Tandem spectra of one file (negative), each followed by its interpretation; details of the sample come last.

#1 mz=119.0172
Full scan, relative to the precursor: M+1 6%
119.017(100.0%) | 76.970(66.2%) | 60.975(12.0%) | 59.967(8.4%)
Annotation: Best ion formula, uncertain: C4H7O2S-. (p = 0.51). RT = 1074 s Collision energy 77.
Peak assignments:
- 119.017 C4H7O2S- (precursor)
- 76.970 CHO2S-
- 60.975 CHOS-

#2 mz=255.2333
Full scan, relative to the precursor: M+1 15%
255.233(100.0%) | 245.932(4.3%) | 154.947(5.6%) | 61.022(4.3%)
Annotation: The ion is C16H31O2-. RT = 1073 s Collision energy 77.

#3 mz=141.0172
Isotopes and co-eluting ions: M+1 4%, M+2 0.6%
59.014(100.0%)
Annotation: Best ion formula, uncertain: C4H6NaO4-. This ion alone may not settle the call. (p = 0.80). RT = 1070 s Collision energy 77.
Peak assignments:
- 59.014 C2H3O2-

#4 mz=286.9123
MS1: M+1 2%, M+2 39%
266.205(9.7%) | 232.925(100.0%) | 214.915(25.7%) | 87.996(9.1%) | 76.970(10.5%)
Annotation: Reads as inorganic or metal-containing ion. A better scan would help confirm this. (p = 0.78). RT = 1073 s Collision energy 77.

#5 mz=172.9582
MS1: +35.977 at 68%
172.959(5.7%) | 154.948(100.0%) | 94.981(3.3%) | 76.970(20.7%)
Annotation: Reads as inorganic or metal-containing ion. (p = 0.80). RT = 1070 s Collision energy 77.

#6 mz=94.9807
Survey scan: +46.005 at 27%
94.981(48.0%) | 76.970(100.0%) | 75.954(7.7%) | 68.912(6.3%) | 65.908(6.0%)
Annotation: Likely formula CH4O3S ([M-H]-, ion CH3O3S-). A better scan would help confirm this. (p = 0.78). RT = 1072 s Collision energy 77.
Peak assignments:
- 94.981 CH3O3S- (precursor)
- 76.970 CHO2S-
Possible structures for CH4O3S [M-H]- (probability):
- 29% Methanesulfonic acid, CS(=O)(=O)O
- 4% C=S(=O)(O)O
- 3% hydroxymethanesulfinic acid, O=S(O)CO
- 64% something else

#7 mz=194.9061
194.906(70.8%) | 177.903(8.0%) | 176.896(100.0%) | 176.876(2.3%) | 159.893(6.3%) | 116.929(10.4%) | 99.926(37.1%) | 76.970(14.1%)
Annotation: Reads as inorganic or metal-containing ion. (p = 0.80). RT = 1073 s Collision energy 77.

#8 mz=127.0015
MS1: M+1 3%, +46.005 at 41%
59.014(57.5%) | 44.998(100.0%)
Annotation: Likely salt cluster ion: C3H4O4Na-. (p = 0.97). RT = 1068 s Collision energy 77.

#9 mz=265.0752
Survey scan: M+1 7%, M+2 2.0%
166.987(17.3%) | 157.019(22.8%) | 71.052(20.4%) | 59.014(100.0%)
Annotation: Likely formula C10H18O6S ([M-H]-, ion C10H17O6S-). A better scan would help confirm this. (p = 0.73). RT = 1074 s Collision energy 77.
Peak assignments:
- 59.014 C2H3O2-

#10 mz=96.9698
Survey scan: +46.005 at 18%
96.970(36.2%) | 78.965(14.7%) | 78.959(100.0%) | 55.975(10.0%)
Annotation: Best ion formula, uncertain: CH2ClO3-. (p = 0.83). RT = 1067 s Collision energy 77.
Peak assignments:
- 96.970 CH2ClO3- (precursor)
- 78.959 CClO2-
Possible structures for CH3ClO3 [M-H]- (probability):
- 37% chloromethanetriol, OC(O)(O)Cl
- 63% something else

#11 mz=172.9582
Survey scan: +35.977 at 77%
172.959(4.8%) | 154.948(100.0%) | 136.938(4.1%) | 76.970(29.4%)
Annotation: Best ion formula, uncertain: C2H5O5S2-. A better scan would help confirm this. (p = 0.70). RT = 1073 s Collision energy 77.
Peak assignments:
- 172.959 C2H5O5S2- (precursor)
- 154.948 C2H3O4S2-
- 136.938 C2HO3S2-
- 76.970 CHO2S-

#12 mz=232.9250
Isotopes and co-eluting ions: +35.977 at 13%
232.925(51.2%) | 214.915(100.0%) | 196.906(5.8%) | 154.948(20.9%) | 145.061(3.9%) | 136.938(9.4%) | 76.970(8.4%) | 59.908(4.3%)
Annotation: Reads as inorganic or metal-containing ion. (p = 0.80). RT = 1067 s Collision energy 77.

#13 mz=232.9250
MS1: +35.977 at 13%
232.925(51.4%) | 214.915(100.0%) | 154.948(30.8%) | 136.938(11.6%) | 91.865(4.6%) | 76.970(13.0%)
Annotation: Reads as inorganic or metal-containing ion. (p = 0.80). RT = 1071 s Collision energy 77.

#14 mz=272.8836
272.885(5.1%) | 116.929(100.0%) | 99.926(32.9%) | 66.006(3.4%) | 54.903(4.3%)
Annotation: Reads as inorganic or metal-containing ion. (p = 0.65). RT = 1069 s Collision energy 77.

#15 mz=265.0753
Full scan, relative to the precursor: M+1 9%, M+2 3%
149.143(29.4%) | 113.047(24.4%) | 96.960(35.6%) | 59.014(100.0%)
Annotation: Best ion formula, uncertain: C10H17O6S-. (p = 0.82). RT = 1070 s Collision energy 77.
Peak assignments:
- 96.960 HO4S-
- 59.014 C2H3O2-

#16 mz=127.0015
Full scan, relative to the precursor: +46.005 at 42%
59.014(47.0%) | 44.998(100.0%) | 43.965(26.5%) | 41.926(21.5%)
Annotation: Likely salt cluster ion: C3H4O4Na-. (p = 0.96). RT = 1072 s Collision energy 77.

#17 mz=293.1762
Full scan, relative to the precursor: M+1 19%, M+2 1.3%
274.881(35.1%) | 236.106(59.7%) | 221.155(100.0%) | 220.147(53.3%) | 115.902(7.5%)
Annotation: Formula candidates: C17H25O4-, score 0.90. RT = 1071 s Collision energy 77.

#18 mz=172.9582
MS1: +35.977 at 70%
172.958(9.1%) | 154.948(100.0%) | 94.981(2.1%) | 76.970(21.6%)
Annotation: Mass differences fit H2O to 154.948. Formula candidates: C5H2ClN2OS-, score 0.53. The first would be C5H3ClN2OS as [M-H]-. RT = 1067 s Collision energy 77.

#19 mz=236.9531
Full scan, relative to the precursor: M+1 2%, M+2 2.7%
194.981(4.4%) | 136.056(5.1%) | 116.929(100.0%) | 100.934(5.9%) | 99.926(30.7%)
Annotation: Reads as inorganic or metal-containing ion. A better scan would help confirm this. (p = 0.78). RT = 1074 s Collision energy 77.

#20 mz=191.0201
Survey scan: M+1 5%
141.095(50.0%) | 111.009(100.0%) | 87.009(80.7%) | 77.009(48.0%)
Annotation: [M-H]- of C6H8O7; probably Citric acid, O=C(O)CC(O)(CC(=O)O)C(=O)O or a near isomer. (p = 0.80). RT = 1068 s Collision energy 77.
Peak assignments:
- 111.009 C5H3O3-
- 87.009 C3H3O3-
Possible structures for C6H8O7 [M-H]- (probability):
- 48% Citric acid, O=C(O)CC(O)(CC(=O)O)C(=O)O
- 9% 2-(dioxiran-3-ylmethyl)-2-hydroxybutanedioic acid, O=C(O)CC(O)(CC1OO1)C(=O)O
- 4% Glucaro-1,4-lactone, O=C1OC(C(O)C(=O)O)C(O)C1O
- 39% something else

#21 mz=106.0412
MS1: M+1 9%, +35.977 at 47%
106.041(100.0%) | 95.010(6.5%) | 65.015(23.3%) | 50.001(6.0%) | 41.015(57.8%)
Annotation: Likely formula C5H5N3 ([M-H]-, ion C5H4N3-). (p = 0.90). RT = 1072 s Collision energy 77.
Peak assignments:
- 106.041 C5H4N3- (precursor)
- 65.015 C3HN2-

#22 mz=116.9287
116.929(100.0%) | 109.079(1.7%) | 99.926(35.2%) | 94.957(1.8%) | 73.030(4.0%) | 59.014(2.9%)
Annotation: Unknown. RT = 1073 s Collision energy 77.

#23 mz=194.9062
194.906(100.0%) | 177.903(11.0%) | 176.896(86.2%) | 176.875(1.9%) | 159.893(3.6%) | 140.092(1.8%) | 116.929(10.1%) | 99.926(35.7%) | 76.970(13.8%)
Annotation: Reads as inorganic or metal-containing ion. (p = 0.80). RT = 1070 s Collision energy 77.

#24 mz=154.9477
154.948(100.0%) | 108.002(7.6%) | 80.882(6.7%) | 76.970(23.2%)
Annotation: The ion is C2H3O4S2-. A better scan would help confirm this. (p = 0.91) The spectrum may be mixed. RT = 1069 s Collision energy 77.
Peak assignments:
- 154.948 C2H3O4S2- (precursor)
- 76.970 CHO2S-

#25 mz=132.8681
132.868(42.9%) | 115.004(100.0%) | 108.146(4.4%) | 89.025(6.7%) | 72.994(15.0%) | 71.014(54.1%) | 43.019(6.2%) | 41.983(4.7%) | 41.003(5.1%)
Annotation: Unassigned. The spectrum may be mixed. RT = 1068 s Collision energy 77.

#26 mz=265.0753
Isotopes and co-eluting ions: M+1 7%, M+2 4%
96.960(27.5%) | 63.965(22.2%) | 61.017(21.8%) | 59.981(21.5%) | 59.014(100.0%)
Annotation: Best ion formula, uncertain: C10H17O6S-. (p = 0.71). RT = 1067 s Collision energy 77.
Peak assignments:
- 96.960 HO4S-
- 59.014 C2H3O2-

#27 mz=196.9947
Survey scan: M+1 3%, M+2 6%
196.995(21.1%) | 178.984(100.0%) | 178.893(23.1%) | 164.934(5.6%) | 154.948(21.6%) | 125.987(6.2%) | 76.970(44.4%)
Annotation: Reads as inorganic or metal-containing ion. (p = 0.80). RT = 1069 s Collision energy 77.

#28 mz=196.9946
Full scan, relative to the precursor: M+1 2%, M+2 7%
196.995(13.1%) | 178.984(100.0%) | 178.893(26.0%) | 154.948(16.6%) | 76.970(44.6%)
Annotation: Reads as inorganic or metal-containing ion. (p = 0.80). RT = 1072 s Collision energy 77.

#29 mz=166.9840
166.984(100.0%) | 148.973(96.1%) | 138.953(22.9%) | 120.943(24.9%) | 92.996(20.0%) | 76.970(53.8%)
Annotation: Reads as inorganic or metal-containing ion. (p = 0.80). RT = 1074 s Collision energy 77.

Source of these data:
Species: Escherichia coli
Instrument: Thermo Orbitrap Exploris 240
Run details: time: 2 h; dose: 4x MIC; material: bacterial cell pellet; strain: clinical isolate
Data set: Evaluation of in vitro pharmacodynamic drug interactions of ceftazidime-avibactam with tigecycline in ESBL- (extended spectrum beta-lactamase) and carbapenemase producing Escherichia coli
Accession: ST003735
